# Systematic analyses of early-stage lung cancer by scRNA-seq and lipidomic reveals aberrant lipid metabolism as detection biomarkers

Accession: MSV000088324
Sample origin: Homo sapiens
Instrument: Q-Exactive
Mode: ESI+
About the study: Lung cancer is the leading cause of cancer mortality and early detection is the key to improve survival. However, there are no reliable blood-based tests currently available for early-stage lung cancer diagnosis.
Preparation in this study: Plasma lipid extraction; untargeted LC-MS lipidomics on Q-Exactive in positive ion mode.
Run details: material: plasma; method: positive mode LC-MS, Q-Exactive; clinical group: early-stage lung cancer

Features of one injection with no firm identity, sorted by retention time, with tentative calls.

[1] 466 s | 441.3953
55.055	52	C4H7+
57.071	386	C4H9+
59.061	999
71.086	469	C5H11+
81.071	61	C6H9+
85.102	268	C6H13+
88.113	64
91.932	339
101.060	441	C5H9O2+
102.128	53
111.045	367	C6H7O2+
123.117	47	C9H15+
129.055	482	C6H9O3+
138.128	68
147.066	385	C6H11O4+
203.119	46
241.179	63
261.934	43
302.039	42
311.259	60	C19H35O3+
What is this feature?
Likely formula C27H52O4 ([M+H]+, ion C27H53O4+). Likely class: Fatty Acyls.
Possible structures for C27H52O4 [M+H]+ (probability): CCCCCCCCCCCCCOC(=O)CCCCC(=O)OCCCCCCCC (in silico), p=14%; none of these, p=86%

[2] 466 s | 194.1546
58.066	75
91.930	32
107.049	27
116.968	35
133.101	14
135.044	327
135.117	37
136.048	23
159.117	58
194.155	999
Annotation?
Likely formula C12H19NO ([M+H]+, ion C12H20NO+).

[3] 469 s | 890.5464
86.097	205	C5H12N+
125.000	92
184.074	999
890.547	110	C47H82NNaO11P+ precursor
Which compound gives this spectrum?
Tentative composition C47H82NNaO11P+. This ion alone may not settle the call.

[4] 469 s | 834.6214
86.097	206	C5H12N+
91.933	125
125.000	90	C2H6O4P+
184.074	999	C5H15NO4P+
Annotation?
A weak lead: PC 37:1;O2, C45H88NO10P, [M+H]+.

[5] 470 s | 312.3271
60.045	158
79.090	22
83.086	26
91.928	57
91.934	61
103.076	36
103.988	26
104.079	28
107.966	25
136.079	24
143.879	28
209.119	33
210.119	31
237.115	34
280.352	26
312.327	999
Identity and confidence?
Tentative composition C20H42NO+. A better scan would help confirm this.

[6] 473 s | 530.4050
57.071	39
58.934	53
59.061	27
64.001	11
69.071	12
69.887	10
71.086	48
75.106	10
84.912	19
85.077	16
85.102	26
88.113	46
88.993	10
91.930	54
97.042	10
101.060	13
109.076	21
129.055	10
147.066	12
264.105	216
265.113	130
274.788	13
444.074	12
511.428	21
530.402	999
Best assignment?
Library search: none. No formula scored well. Low-mass fragments fit 109.076 C6H9N2+, 88.113 C5H14N+, 85.102 C6H13+, 85.077 C4H9N2+, 71.086 C5H11+, 69.071 C5H9+, 59.061 C2H7N2+, 57.071 C4H9+.

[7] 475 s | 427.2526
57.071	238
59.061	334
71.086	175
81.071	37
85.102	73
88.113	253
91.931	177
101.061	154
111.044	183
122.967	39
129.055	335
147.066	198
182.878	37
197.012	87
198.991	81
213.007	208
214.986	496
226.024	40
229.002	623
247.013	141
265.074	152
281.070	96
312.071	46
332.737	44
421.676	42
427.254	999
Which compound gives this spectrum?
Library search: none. No formula scored well. Low-mass fragments fit 88.113 C5H14N+, 85.102 C6H13+, 81.071 C6H9+, 71.086 C5H11+, 59.061 C2H7N2+, 57.071 C4H9+.

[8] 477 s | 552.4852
57.071	238	C4H9+
59.061	390
65.096	41
71.086	236	C5H11+
85.102	106	C6H13+
88.879	45
89.061	999
91.927	109
91.933	347
130.025	48
133.086	357
177.112	82
283.175	84	C12H27O7+
396.214	54
535.460	779	C30H63O7+ (NH3 lost)
What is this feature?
[M+NH4]+ of C30H62O7; a weak lead is CCCCCCCCCCCCCCCCCCOCCOCCOCCOCCOCCOCCO or something close to it. Likely class: Organooxygen compounds.
Possible structures for C30H62O7 [M+NH4]+ (probability): CCCCCCCCCCCCCCCCCCOCCOCCOCCOCCOCCOCCO, p=63%; none of these, p=37%
